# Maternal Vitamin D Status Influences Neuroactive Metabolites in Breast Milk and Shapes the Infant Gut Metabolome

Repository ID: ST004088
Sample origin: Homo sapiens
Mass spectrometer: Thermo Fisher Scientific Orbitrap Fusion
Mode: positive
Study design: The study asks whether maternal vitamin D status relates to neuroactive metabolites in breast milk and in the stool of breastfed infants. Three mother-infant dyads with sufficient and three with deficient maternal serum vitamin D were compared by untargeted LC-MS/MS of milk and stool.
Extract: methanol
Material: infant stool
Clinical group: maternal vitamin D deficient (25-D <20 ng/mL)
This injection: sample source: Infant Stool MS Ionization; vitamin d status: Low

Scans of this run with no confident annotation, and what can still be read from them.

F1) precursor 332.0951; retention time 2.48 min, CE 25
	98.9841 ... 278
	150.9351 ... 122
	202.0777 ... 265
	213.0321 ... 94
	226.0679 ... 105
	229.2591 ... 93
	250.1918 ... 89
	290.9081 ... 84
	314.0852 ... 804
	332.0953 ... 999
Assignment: Likely formula C11H19NO9 ([M+Na]+, ion C11H19NNaO9+).
Peak assignments: m/z 226.0679 C8H13NNaO5+ | m/z 314.0852 C11H17NNaO8+ loss of H2O | m/z 332.0953 C11H19NNaO9+ (precursor)
Structure candidates for C11H19NO9 [M+Na]+, most likely first: N-acetylneuraminate, CC(=O)NC1C(O)CC(O)(C(=O)O)OC1C(O)C(O)CO 30% | none of these 70%

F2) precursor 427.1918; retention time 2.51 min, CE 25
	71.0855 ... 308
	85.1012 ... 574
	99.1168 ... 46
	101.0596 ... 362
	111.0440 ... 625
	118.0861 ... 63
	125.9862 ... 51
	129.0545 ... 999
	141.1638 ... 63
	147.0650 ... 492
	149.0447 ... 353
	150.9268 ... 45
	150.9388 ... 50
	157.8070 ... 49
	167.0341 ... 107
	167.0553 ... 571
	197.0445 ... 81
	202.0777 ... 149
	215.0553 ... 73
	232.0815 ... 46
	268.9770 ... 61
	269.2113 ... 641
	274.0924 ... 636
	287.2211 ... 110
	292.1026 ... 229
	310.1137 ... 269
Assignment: Small ions: 149.0447 C5H9O5+, 147.0650 C6H11O4+, 141.1638 C10H21+, 129.0545 C6H9O3+, 118.0861 C5H12NO2+, 111.0440 C6H7O2+, 101.0596 C5H9O2+, 85.1012 C6H13+, 71.0855 C5H11+. The spectrum may be mixed.

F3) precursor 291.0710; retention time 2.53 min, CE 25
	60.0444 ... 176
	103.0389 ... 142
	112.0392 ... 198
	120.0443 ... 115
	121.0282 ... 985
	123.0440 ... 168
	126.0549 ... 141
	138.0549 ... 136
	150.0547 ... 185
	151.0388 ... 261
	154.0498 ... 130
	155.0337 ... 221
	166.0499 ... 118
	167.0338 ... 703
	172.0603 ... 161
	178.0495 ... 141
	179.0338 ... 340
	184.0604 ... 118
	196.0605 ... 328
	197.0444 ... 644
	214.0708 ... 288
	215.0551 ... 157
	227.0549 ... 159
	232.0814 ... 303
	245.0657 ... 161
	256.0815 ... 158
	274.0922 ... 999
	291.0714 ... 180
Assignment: Neutral losses: CH2O2 to 245.0657, CH2O2 + H2O to 227.0549. Small ions: 172.0603 C7H10NO4+, 155.0337 C7H7O4+, 154.0498 C7H8NO3+, 138.0549 C7H8NO2+, 126.0549 C6H8NO2+, 123.0440 C7H7O2+, 112.0392 C5H6NO2+, 103.0389 C4H7O3+, 60.0444 C2H6NO+.

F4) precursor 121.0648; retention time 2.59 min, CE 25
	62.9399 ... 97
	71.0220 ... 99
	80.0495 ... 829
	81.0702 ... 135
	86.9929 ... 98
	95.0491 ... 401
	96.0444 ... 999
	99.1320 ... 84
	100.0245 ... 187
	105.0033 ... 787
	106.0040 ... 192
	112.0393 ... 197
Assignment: Tentative composition C8H9O+. This spectrum alone may not be enough to confirm it. Much of the strong signal is not assigned to this ion.

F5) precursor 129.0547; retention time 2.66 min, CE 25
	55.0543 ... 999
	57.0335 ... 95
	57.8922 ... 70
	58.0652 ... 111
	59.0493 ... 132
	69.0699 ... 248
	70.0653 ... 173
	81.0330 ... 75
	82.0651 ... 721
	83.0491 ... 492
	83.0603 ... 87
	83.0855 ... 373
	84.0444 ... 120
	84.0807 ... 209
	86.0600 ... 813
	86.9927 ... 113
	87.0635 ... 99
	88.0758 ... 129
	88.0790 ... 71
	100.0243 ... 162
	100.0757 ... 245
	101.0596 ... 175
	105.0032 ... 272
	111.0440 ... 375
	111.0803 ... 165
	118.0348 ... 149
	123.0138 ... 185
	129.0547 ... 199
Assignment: Neutral losses: H2O to 111.0440, CO to 101.0596, CH2O2 to 83.0491, C2H2O3 to 55.0543. Small ions: 111.0440 C6H7O2+, 101.0596 C5H9O2+, 84.0444 C4H6NO+, 83.0603 C4H7N2+, 83.0491 C5H7O+, 69.0699 C5H9+, 59.0493 C3H7O+, 57.0335 C3H5O+, 55.0543 C4H7+.

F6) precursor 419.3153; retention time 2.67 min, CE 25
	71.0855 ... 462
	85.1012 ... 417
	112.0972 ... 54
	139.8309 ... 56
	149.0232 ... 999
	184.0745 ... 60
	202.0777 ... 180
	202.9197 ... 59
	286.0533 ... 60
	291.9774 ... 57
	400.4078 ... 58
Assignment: [M+H]+ of C26H42O4; probably Diisononyl phthalate, CC(C)CCCCCCOC(=O)c1ccccc1C(=O)OCCCCCCC(C)C or a near isomer. Class: Benzene and substituted derivatives.
Peak assignments: m/z 71.0855 C5H11+ | m/z 85.1012 C6H13+ | m/z 149.0232 C8H5O3+
Structure candidates for C26H42O4 [M+H]+, most likely first: Diisononyl phthalate, CC(C)CCCCCCOC(=O)c1ccccc1C(=O)OCCCCCCC(C)C 20% | Bis(3,5,5-trimethylhexyl) phthalate, CC(CCOC(=O)c1ccccc1C(=O)OCCC(C)CC(C)(C)C)CC(C)(C)C 9% | bis(2,4-dimethylheptyl) benzene-1,2-dicarboxylate, CCCC(C)CC(C)COC(=O)c1ccccc1C(=O)OCC(C)CC(C)CCC 5% | Dinonyl phthalate, CCCCCCCCCOC(=O)c1ccccc1C(=O)OCCCCCCCCC 4% | none of these 62%

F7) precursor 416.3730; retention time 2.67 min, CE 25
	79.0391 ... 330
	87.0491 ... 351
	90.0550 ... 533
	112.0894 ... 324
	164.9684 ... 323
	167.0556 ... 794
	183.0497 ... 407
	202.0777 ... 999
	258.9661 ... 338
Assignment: Tentative composition C24H50NO4+. Much of the strong signal is not assigned to this ion.

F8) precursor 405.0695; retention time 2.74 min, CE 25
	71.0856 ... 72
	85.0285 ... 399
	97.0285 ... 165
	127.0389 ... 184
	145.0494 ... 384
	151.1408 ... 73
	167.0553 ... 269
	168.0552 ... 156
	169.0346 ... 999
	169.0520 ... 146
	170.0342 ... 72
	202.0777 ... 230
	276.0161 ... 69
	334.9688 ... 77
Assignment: Tentative composition C12H21O13S+.
Peak assignments: m/z 71.0856 C5H11+ | m/z 85.0285 C4H5O2+ | m/z 97.0285 C5H5O2+ | m/z 127.0389 C6H7O3+ | m/z 145.0494 C6H9O4+ | m/z 167.0553 C5H11O6+ | m/z 169.0346 C4H9O7+ | m/z 169.0520 C5H13O4S+

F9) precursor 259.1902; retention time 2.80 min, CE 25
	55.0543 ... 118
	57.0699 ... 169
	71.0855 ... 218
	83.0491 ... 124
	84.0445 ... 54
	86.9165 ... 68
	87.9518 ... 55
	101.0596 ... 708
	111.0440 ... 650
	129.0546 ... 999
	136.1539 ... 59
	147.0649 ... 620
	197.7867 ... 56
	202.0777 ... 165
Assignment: [M+H]+ of C14H26O4; probably Mono(2-ethylhexyl) adipate, CCCCC(CC)COC(=O)CCCCC(=O)O or a near isomer. Class: Fatty Acyls.
Peak assignments: m/z 55.0543 C4H7+ | m/z 57.0699 C4H9+ | m/z 71.0855 C5H11+ | m/z 83.0491 C5H7O+ | m/z 101.0596 C5H9O2+ | m/z 111.0440 C6H7O2+ | m/z 129.0546 C6H9O3+ | m/z 147.0649 C6H11O4+
Structure candidates for C14H26O4 [M+H]+, most likely first: Mono(2-ethylhexyl) adipate, CCCCC(CC)COC(=O)CCCCC(=O)O 20% | Diisobutyl adipate, CC(C)COC(=O)CCCCC(=O)OCC(C)C 4% | none of these 76%

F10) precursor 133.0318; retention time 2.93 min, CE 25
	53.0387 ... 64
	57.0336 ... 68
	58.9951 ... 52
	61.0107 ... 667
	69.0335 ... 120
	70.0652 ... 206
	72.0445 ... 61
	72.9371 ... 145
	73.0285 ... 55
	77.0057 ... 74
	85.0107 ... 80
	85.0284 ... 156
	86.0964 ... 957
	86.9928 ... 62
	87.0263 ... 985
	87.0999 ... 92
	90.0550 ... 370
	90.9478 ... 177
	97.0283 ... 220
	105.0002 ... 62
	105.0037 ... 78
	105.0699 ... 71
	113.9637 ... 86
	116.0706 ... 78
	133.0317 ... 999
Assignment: Neutral losses: CH2O2 to 87.0263, CH4S to 85.0284. Small ions: 85.0284 C4H5O2+, 73.0285 C3H5O2+, 72.0445 C3H6NO+, 69.0335 C4H5O+, 57.0336 C3H5O+, 53.0387 C4H5+.

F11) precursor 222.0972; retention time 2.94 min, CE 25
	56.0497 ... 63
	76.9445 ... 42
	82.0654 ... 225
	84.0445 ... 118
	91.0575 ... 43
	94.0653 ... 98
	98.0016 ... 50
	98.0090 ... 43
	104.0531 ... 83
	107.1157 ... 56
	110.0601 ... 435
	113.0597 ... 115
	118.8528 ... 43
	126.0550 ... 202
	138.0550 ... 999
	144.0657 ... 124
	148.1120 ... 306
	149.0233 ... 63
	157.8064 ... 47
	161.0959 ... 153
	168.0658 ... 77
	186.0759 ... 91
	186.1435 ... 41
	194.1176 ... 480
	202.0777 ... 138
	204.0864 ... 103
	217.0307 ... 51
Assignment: Tentatively N-acetylglucosamine, CC(=O)NC1C(O)OC(CO)C(O)C1O or a related isomer (C8H15NO6, [M+H]+). Class: Organooxygen compounds.
Peak assignments: m/z 56.0497 C3H6N+ | m/z 82.0654 C5H8N+ | m/z 84.0445 C4H6NO+ | m/z 94.0653 C6H8N+ | m/z 110.0601 C6H8NO+ | m/z 113.0597 C6H9O2+ | m/z 126.0550 C6H8NO2+ loss of C2H8O4 | m/z 138.0550 C7H8NO2+ loss of CH8O4 | m/z 144.0657 C6H10NO3+ loss of C2H6O3 | m/z 168.0658 C8H10NO3+ loss of 3 H2O | m/z 186.0759 C8H12NO4+ loss of 2 H2O | m/z 204.0864 C8H14NO5+ loss of H2O
Structure candidates for C8H15NO6 [M+H]+, most likely first: N-acetylglucosamine, CC(=O)NC1C(O)OC(CO)C(O)C1O 26% | N-Acetyl-D-Mannosamine, CC(=O)NC(C=O)C(O)C(O)C(O)CO 12% | none of these 62%

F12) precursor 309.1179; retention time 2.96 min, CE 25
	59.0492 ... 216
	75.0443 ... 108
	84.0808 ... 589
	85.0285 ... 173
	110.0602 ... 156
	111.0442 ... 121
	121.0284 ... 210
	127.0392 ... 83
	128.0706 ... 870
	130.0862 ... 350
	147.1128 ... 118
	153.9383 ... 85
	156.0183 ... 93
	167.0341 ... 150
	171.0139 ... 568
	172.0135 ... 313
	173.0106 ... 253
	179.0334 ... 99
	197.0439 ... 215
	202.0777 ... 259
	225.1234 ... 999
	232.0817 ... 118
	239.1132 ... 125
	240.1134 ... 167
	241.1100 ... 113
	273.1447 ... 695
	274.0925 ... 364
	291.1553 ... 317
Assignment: Small ions: 147.1128 C6H15N2O2+, 130.0862 C6H12NO2+, 128.0706 C6H10NO2+, 127.0392 C6H7O3+, 111.0442 C6H7O2+, 110.0602 C6H8NO+, 85.0285 C4H5O2+, 84.0808 C5H10N+, 75.0443 C3H7O2+, 59.0492 C3H7O+. Possible markers: 84.0808 (lysine or pipecolate immonium).

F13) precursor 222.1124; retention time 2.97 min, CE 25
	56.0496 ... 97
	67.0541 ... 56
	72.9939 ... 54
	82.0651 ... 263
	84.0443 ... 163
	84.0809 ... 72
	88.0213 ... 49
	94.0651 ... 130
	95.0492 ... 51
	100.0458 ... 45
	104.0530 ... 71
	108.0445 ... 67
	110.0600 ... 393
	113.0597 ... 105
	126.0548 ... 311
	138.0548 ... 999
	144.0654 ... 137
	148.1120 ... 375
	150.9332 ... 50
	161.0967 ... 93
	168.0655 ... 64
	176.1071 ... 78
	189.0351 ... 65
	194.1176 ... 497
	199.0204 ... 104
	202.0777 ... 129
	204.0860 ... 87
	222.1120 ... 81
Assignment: Likely formula C12H15NO3 ([M+H]+, ion C12H16NO3+). The spectrum may be mixed.
Peak assignments: m/z 56.0496 C3H6N+ | m/z 67.0541 C5H7+ | m/z 82.0651 C5H8N+ | m/z 84.0443 C4H6NO+ | m/z 84.0809 C5H10N+ | m/z 94.0651 C6H8N+ | m/z 95.0492 C6H7O+ | m/z 108.0445 C6H6NO+ | m/z 110.0600 C6H8NO+ | m/z 113.0597 C6H9O2+ | m/z 126.0548 C6H8NO2+ loss of C6H8O | m/z 138.0548 C7H8NO2+ loss of C5H8O | m/z 144.0654 C6H10NO3+ loss of C6H6 | m/z 148.1120 C10H14N+ loss of C2H2O3 | m/z 161.0967 C11H13O+ loss of CH3NO2 | m/z 168.0655 C8H10NO3+ loss of C4H6 | m/z 176.1071 C11H14NO+ loss of CH2O2 | m/z 194.1176 C11H16NO2+ loss of CO | m/z 222.1120 C12H16NO3+ (precursor)
Structure candidates for C12H15NO3 [M+H]+, most likely first: CCC(C)C1C(=O)OCc2ccc(C=O)n21 23% | Cc1ccc(C=O)n1C1C(=O)OC(C)C1C (in silico) 3% | none of these 74%

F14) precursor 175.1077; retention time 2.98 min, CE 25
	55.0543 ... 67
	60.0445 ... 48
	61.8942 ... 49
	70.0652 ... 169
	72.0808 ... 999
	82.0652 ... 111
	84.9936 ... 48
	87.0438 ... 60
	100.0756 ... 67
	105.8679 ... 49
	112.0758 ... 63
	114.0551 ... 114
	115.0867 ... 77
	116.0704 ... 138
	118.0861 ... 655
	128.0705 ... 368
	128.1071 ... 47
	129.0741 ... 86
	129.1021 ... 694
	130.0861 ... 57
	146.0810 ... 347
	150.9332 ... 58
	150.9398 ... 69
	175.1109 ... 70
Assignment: [M+H]+ of C7H14N2O3; probably Gly-Val, CC(C)C(NC(=O)CN)C(=O)O or a near isomer. Class: Carboxylic acids and derivatives.
Peak assignments: m/z 55.0543 C4H7+ | m/z 60.0445 C2H6NO+ | m/z 70.0652 C4H8N+ | m/z 72.0808 C4H10N+ | m/z 82.0652 C5H8N+ loss of C2H7NO3 | m/z 87.0438 C4H7O2+ loss of C3H8N2O | m/z 100.0756 C5H10NO+ loss of C2H5NO2 | m/z 112.0758 C6H10NO+ loss of CH5NO2 | m/z 114.0551 C5H8NO2+ loss of C2H7NO | m/z 115.0867 C5H11N2O+ loss of C2H4O2 | m/z 116.0704 C5H10NO2+ loss of C2H5NO | m/z 118.0861 C5H12NO2+ loss of C2H3NO | m/z 128.0705 C6H10NO2+ loss of CH5NO | m/z 129.1021 C6H13N2O+ loss of CH2O2 | m/z 130.0861 C6H12NO2+ loss of CH3NO | m/z 146.0810 C6H12NO3+ loss of CH3N
Structure candidates for C7H14N2O3 [M+H]+, most likely first: Gly-Val, CC(C)C(NC(=O)CN)C(=O)O 76% | none of these 24%

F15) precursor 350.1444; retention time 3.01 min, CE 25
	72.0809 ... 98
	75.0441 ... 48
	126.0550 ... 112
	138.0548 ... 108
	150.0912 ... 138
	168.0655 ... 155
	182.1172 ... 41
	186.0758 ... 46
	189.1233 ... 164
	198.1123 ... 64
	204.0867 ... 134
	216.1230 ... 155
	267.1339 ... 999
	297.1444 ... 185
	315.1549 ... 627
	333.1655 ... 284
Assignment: The ion is C14H24NO9+. This ion alone may not settle the call. Much of the strong signal is not assigned to this ion.

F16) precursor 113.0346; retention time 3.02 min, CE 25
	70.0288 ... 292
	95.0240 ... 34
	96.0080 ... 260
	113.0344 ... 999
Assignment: [M+H]+ of C4H4N2O2; probably Uracil, O=c1cc[nH]c(=O)[nH]1 or a near isomer. Class: Diazines.
Peak assignments: m/z 70.0288 C3H4NO+ loss of HNCO | m/z 95.0240 C4H3N2O+ loss of H2O | m/z 96.0080 C4H2NO2+ loss of NH3 | m/z 113.0344 C4H5N2O2+ (precursor)
Structure candidates for C4H4N2O2 [M+H]+, most likely first: Uracil, O=c1cc[nH]c(=O)[nH]1 40% | none of these 60%

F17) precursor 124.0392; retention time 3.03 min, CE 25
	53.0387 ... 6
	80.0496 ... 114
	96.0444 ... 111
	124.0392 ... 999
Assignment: [M+H]+ of C6H5NO2, probably nicotinic acid, O=C(O)c1cccnc1. Class: Pyridines and derivatives.
Peak assignments: m/z 53.0387 C4H5+ loss of C2HNO2 | m/z 80.0496 C5H6N+ loss of CO2 | m/z 96.0444 C5H6NO+ loss of CO | m/z 124.0392 C6H6NO2+ (precursor)
Structure candidates for C6H5NO2 [M+H]+, most likely first: nicotinic acid, O=C(O)c1cccnc1 74% | Isonicotinic acid, O=C(O)c1ccncc1 7% | 1,4-dihydrofuro[3,4-b]pyrrol-6-one, O=C1OCc2cc[nH]c21 3% | none of these 16%

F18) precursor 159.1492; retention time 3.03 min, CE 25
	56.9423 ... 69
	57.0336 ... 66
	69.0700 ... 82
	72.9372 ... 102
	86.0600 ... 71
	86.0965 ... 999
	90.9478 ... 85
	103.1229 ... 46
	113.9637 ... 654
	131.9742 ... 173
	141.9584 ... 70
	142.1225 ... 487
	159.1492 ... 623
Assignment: [M+H]+ of C8H18N2O, probably C3:0 Cadaverine, CCC(=O)NCCCCCN.
Peak assignments: m/z 57.0336 C3H5O+ | m/z 69.0700 C5H9+ loss of C3H10N2O | m/z 86.0600 C4H8NO+ loss of C4H11N | m/z 86.0965 C5H12N+ loss of C3H7NO | m/z 103.1229 C5H15N2+ loss of C3H4O | m/z 142.1225 C8H16NO+ loss of NH3 | m/z 159.1492 C8H19N2O+ (precursor)
Structure candidates for C8H18N2O [M+H]+, most likely first: C3:0 Cadaverine, CCC(=O)NCCCCCN 84% | none of these 16%

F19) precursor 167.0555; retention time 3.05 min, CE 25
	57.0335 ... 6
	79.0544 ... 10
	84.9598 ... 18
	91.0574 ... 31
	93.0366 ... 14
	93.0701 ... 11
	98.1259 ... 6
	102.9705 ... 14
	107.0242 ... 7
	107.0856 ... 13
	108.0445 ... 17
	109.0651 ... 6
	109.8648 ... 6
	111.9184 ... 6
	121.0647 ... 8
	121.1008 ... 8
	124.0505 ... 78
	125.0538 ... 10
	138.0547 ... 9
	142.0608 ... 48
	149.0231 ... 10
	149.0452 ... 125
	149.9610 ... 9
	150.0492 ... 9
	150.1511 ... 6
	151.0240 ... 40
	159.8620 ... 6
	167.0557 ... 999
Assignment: Reads as siloxane background ion. A better scan would help confirm this.
